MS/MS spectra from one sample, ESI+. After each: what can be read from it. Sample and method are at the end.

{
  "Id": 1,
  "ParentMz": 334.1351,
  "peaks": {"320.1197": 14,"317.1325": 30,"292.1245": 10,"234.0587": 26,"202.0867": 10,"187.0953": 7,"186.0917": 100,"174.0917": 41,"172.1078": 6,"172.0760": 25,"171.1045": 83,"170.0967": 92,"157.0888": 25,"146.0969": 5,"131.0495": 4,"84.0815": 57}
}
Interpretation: Reads as calcium adduct ion (CaC11H26N4O3S+). Confidence 0.66. Elutes at 1259 s.

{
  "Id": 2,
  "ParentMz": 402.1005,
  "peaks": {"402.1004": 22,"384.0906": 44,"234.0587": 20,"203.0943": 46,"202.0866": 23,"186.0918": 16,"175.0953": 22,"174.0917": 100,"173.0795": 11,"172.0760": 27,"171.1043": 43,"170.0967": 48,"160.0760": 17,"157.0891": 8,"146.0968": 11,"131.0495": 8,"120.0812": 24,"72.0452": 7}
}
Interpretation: Mass differences fit H2O to 384.0906. Tentative composition C20H20NO6S+. Confidence 0.75. Elutes at 1257 s.

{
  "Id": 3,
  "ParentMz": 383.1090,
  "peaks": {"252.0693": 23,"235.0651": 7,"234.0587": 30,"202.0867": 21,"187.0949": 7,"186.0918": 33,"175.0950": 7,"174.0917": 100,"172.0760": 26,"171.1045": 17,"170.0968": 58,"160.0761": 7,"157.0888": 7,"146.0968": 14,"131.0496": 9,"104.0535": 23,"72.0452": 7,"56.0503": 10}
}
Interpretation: Tentatively CSCCC(NS(=O)(=O)c1cccc2c(N(C)C)cccc12)C(=O)O (C17H22N2O4S2, [M+H]+). Confidence 0.58. Elutes at 1257 s.
Possible structures for C17H22N2O4S2 [M+H]+ (probability): CSCCC(NS(=O)(=O)c1cccc2c(N(C)C)cccc12)C(=O)O, p=58%; something else, p=42%

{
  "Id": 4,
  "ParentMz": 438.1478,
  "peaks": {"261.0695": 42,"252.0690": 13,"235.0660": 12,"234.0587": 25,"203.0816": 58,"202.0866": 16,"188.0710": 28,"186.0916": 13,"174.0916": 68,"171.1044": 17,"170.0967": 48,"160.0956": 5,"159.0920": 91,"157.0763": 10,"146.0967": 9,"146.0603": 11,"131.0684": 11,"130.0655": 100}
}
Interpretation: Tentatively CN(C)c1cccc2c(S(=O)(=O)NC(Cc3c[nH]c4ccccc34)C(=O)O)cccc12 (C23H23N3O4S, [M+H]+). Confidence 0.59. Elutes at 1255 s.
Possible structures for C23H23N3O4S [M+H]+ (probability): CN(C)c1cccc2c(S(=O)(=O)NC(Cc3c[nH]c4ccccc34)C(=O)O)cccc12, p=59%; something else, p=41%

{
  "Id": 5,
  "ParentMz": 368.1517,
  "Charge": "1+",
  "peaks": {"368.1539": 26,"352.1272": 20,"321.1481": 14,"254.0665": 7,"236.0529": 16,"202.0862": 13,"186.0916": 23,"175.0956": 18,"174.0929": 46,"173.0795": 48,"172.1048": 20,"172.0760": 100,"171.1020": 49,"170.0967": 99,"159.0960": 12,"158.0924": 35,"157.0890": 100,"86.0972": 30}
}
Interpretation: By mass alone: 86.0972 C5H12N+. Elutes at 1257 s.

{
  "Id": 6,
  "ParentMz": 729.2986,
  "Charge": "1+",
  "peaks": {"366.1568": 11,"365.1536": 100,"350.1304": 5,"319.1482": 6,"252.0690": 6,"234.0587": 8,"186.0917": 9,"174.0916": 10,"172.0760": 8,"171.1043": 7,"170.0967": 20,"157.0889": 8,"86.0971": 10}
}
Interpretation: C36H49N4O8S2+; most likely C18H24N2O4S as [2M+H]+. No structure assigned. Another ion of the same compound would help confirm this. Confidence 0.73. Elutes at 1260 s.

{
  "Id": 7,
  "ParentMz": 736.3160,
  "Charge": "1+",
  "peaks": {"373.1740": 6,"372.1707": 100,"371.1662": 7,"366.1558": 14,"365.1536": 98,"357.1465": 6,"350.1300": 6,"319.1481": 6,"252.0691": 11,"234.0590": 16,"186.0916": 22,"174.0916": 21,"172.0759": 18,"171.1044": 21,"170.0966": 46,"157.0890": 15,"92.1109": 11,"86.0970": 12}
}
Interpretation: By mass alone: 86.0970 C5H12N+. Elutes at 1259 s.

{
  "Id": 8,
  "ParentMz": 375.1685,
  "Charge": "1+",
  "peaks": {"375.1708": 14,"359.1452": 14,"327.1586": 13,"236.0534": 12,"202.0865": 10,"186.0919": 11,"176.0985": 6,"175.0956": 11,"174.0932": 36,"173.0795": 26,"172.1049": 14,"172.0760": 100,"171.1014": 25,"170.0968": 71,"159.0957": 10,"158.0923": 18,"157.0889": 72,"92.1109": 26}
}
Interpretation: Unknown. Elutes at 1260 s.

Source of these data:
Source given for the study: environmental samples
Sample metadata: material: fracking fluid; method: amino acid targeted analysis
Title: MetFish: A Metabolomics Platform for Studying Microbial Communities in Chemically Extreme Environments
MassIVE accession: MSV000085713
